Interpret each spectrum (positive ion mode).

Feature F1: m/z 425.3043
55.0548: 32.0 = C4H7+; 57.0704: 9.4 = C4H9+; 69.0702: 78.9 = C5H9+; 80.9479: 34.3; 81.0699: 30.5 = C6H9+; 82.9449: 10.3; 83.0855: 62.4 = C6H11+; 93.0700: 12.1 = C7H9+; 95.0854: 32.9 = C7H11+; 97.1013: 58.8 = C7H13+; 105.0699: 8.8 = C8H9+; 107.0856: 13.3 = C8H11+; 109.1012: 31.3 = C8H13+; 121.0647: 55.8 = C8H9O+; 121.1012: 14.4 = C9H13+; 123.0799: 7.3 = C8H11O+; 123.1167: 29.3 = C9H15+; 131.0852: 10.4 = C10H11+; 145.1015: 10.0 = C11H13+; 147.0803: 13.9 = C10H11O+; 149.0974: 13.5 = C10H13O+; 157.1010: 10.2 = C12H13+; 159.1168: 7.3 = C12H15+; 161.0966: 25.8 = C11H13O+; 175.1126: 9.8 = C12H15O+; 179.1427: 7.8 = C12H19O+; 185.0964: 11.2 = C13H13O+; 189.0911: 100.0 = C12H13O2+; 203.1065: 26.0 = C13H15O2+; 213.1271: 23.9 = C15H17O+; 229.1221: 9.1 = C15H17O2+; 231.1374: 8.4 = C15H19O2+; 281.1525: 10.7 = C19H21O2+; 295.2048: 7.2 = C21H27O+; 407.2942: 28.7 = C28H39O2+ loss of H2O; 425.3069: 43.2 = C28H41O3+ precursor
-> Tentative composition C28H41O3+. tR 5.4 min.

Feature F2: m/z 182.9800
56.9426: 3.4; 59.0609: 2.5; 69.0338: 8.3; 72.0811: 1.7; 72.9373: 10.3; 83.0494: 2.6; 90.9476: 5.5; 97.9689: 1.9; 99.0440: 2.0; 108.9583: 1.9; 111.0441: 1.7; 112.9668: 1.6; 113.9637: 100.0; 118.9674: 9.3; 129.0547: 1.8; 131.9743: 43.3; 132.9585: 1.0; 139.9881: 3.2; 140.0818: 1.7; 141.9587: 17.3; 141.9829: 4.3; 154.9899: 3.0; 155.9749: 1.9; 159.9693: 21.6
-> Likely inorganic or metal-containing ion. tR 5.4 min.

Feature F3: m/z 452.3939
57.0705: 9.8 = C4H9+; 71.0858: 5.8 = C5H11+; 73.0288: 10.2 = C3H5O2+; 80.9479: 30.4; 85.1013: 5.3 = C6H13+; 89.0597: 100.0; 133.0860: 76.4; 145.1223: 5.6 = C8H17O2+; 151.0973: 5.4 = C6H15O4+; 163.1320: 6.7 = C8H19O3+; 177.1124: 9.3; 183.2143: 4.9; 239.1489: 73.1 = C10H23O6+
-> Tentatively CCCCCCCCCCCCCCOCCOCCOCCOCCOCCO or a related isomer (C24H50O6, [M+NH4]+). Class: Organooxygen compounds. tR 5.4 min.
Chance of each structure for C24H50O6 [M+NH4]+: CCCCCCCCCCCCCCOCCOCCOCCOCCOCCO 0.52; none of these 0.48

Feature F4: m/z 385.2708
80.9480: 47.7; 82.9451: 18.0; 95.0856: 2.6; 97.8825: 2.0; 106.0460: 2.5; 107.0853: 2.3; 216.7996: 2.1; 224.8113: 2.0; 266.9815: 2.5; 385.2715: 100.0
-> Tentative composition C23H38NaO3+. Another ion of the same compound would help confirm this. tR 5.4 min.

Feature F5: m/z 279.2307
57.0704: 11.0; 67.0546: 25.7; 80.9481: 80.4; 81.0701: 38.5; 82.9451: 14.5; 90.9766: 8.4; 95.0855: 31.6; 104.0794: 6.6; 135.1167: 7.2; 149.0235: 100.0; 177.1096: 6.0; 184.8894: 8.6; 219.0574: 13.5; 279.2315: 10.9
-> Composition C18H31O2+; not identified further. Much of the strong signal is not assigned to this ion. tR 5.4 min.

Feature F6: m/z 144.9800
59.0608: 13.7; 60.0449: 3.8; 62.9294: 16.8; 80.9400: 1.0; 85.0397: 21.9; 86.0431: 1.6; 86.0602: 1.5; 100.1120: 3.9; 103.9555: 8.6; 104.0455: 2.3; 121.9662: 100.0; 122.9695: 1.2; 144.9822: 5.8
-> Likely inorganic or metal-containing ion. This scan alone may not settle the call. tR 5.4 min.

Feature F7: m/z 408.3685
57.0703: 24.5 = C4H9+; 68.9953: 2.2; 69.0703: 10.4 = C5H9+; 70.0027: 2.1; 71.0493: 2.1; 71.0857: 21.4 = C5H11+; 73.0285: 9.4 = C3H5O2+; 80.9480: 12.7; 81.0701: 3.8; 81.8802: 2.3; 83.0857: 4.3 = C6H11+; 85.1013: 17.5 = C6H13+; 89.0598: 100.0; 95.0856: 5.7 = C7H11+; 97.0650: 3.4; 97.1012: 2.6; 107.0705: 6.0 = C4H11O3+; 109.1019: 2.8; 133.0860: 50.9; 147.1159: 2.7; 151.0968: 5.7 = C6H15O4+; 169.1024: 2.6; 177.1125: 5.4; 177.1271: 5.3 = C12H17O+; 183.0924: 2.4; 195.1227: 91.1 = C8H19O5+; 196.1262: 3.1; 363.3121: 3.2; 375.2904: 14.2; 376.2922: 5.0; 391.3437: 4.3 = C22H47O5+ loss of NH3
-> Tentatively 2-[2-[2-(2-tetradecoxyethoxy)ethoxy]ethoxy]ethanol, CCCCCCCCCCCCCCOCCOCCOCCOCCO or a related isomer (C22H46O5, [M+NH4]+). tR 5.4 min.
Chance of each structure for C22H46O5 [M+NH4]+: 2-[2-[2-(2-tetradecoxyethoxy)ethoxy]ethoxy]ethanol, CCCCCCCCCCCCCCOCCOCCOCCOCCO 0.60; none of these 0.40

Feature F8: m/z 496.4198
57.0704: 23.4 = C4H9+; 57.9222: 2.9; 59.0608: 6.1; 64.9777: 3.3; 71.0857: 22.8 = C5H11+; 73.0287: 3.9; 80.9480: 23.9; 85.1013: 16.0 = C6H13+; 89.0598: 100.0; 96.9153: 2.5; 99.1168: 3.9; 133.0861: 51.2; 169.8909: 3.2; 177.1119: 19.0; 283.1761: 21.4 = C12H27O7+; 415.3640: 3.4; 441.1636: 3.1; 479.3956: 11.8 = C26H55O7+ loss of NH3
-> Tentatively 3,6,9,12,15,18-Hexaoxadotriacontan-1-ol, CCCCCCCCCCCCCCOCCOCCOCCOCCOCCOCCO or a related isomer (C26H54O7, [M+NH4]+). Class: Organooxygen compounds. tR 5.4 min.
Chance of each structure for C26H54O7 [M+NH4]+: 3,6,9,12,15,18-Hexaoxadotriacontan-1-ol, CCCCCCCCCCCCCCOCCOCCOCCOCCOCCOCCO 0.57; none of these 0.43

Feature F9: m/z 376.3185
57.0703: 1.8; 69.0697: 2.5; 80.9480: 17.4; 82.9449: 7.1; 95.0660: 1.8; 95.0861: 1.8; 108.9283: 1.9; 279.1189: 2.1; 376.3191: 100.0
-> Low-mass fragments fit 95.0861 C7H11+, 69.0697 C5H9+, 57.0703 C4H9+. tR 5.4 min.

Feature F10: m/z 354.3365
55.0548: 8.7 = C4H7+; 57.0705: 15.2 = C4H9+; 67.0546: 13.8 = C5H7+; 69.0703: 44.0 = C5H9+; 71.0859: 11.7 = C5H11+; 73.0287: 27.0 = C3H5O2+; 80.9481: 65.0; 81.0700: 47.5 = C6H9+; 82.9454: 14.8; 83.0858: 37.7 = C6H11+; 89.0599: 35.9; 90.9766: 29.0; 95.0857: 40.1 = C7H11+; 97.0645: 7.5 = C6H9O+; 97.1014: 37.4 = C7H13+; 103.0755: 38.3 = C5H11O2+; 107.0853: 7.0 = C8H11+; 109.1012: 15.6 = C8H13+; 111.1169: 10.8 = C8H15+; 123.1173: 9.2 = C9H15+; 133.0861: 8.8; 133.1007: 9.4 = C10H13+; 149.1331: 9.2 = C11H17+; 169.8413: 7.2; 192.1344: 6.7; 204.8892: 7.3; 218.8694: 7.9; 289.9195: 8.2; 290.8898: 7.6; 308.9001: 100.0; 313.8690: 7.6; 319.3002: 13.1 = C22H39O+ loss of H2O + NH3; 329.2961: 7.4; 336.3269: 9.0 = C22H42NO+ loss of H2O
-> Composition C22H44NO2+; not identified further. This scan alone may not settle the call. tR 5.5 min.

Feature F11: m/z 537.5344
80.9478: 1.2; 281.2947: 27.5 = C18H37N2+; 282.2785: 100.0 = C18H36NO+; 283.2820: 7.4; 299.3049: 21.9 = C18H39N2O+; 537.5363: 5.5 = C34H69N2O2+ precursor
-> Tentatively N-[2-(hexadecanoylamino)ethyl]hexadecanamide, CCCCCCCCCCCCCCCC(=O)NCCNC(=O)CCCCCCCCCCCCCCC or a related isomer (C34H68N2O2, [M+H]+). tR 5.5 min.
Chance of each structure for C34H68N2O2 [M+H]+: N-[2-(hexadecanoylamino)ethyl]hexadecanamide, CCCCCCCCCCCCCCCC(=O)NCCNC(=O)CCCCCCCCCCCCCCC 0.68; none of these 0.32

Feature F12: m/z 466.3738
57.0704: 28.6 = C4H9+; 71.0857: 23.6 = C5H11+; 73.0287: 66.3 = C3H5O2+; 77.9140: 2.2; 80.9482: 11.5; 82.9452: 4.1; 83.0858: 3.5; 85.1013: 21.7 = C6H13+; 89.0598: 100.0; 133.0861: 66.7; 151.0977: 4.1 = C6H15O4+; 177.1127: 5.0; 195.1232: 3.6; 239.1489: 53.1 = C10H23O6+; 271.2666: 3.1; 286.9160: 2.7; 294.9923: 2.6; 421.3514: 18.9 = C23H49O6+ loss of CH3NO
-> Likely formula C24H48O7 ([M+NH4]+, ion C24H52NO7+). Class: Carboxylic acids and derivatives. This scan alone may not settle the call. tR 5.5 min.
Chance of each structure for C24H48O7 [M+NH4]+: CCCCCCCCCCCCCOCCOCCOCCOCCOCC(=O)OC 0.45; CCCCCCCCCCCCCOCCOCCOCCOCCOCCC(=O)O 0.14; none of these 0.41

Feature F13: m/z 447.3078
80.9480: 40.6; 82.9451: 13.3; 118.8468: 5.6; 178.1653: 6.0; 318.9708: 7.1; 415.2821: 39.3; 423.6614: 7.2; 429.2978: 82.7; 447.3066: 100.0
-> Mass differences fit H2O to 429.2978, CH4O to 415.2821. tR 5.5 min.

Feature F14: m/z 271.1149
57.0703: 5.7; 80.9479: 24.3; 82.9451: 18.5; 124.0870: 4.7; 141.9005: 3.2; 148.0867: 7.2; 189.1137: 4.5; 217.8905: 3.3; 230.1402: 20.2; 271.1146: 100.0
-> Likely inorganic or metal-containing ion. This scan alone may not settle the call. tR 5.5 min.

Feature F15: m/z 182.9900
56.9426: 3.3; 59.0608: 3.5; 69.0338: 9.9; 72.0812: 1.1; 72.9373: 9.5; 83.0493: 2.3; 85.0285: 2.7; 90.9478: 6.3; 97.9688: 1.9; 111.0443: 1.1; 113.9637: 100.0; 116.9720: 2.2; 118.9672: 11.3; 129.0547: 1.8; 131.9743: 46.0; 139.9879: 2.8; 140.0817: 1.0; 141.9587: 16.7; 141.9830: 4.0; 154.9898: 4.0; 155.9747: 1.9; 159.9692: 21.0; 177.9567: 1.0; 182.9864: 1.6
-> Likely inorganic or metal-containing ion. This scan alone may not settle the call. tR 5.6 min.

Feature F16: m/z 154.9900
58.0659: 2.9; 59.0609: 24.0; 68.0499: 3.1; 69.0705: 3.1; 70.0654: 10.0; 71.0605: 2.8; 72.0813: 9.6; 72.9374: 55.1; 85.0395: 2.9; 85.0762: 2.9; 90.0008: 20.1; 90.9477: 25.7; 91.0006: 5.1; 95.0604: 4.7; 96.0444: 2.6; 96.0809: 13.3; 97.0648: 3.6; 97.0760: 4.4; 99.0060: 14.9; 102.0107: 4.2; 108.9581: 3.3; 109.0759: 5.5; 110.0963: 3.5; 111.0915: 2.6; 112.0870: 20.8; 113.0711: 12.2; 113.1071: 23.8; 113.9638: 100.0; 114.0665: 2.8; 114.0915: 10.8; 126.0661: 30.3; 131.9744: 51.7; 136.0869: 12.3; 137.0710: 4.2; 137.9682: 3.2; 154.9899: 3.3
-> Reads as iron adduct ion (FeC4H7N2O+). tR 5.6 min.

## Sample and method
Source given for the study: environmental samples
Instrument: Q Exactive
Preparation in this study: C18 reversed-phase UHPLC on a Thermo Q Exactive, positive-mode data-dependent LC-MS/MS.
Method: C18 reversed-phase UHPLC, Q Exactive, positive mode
Project: EMP 500 Metabolomics
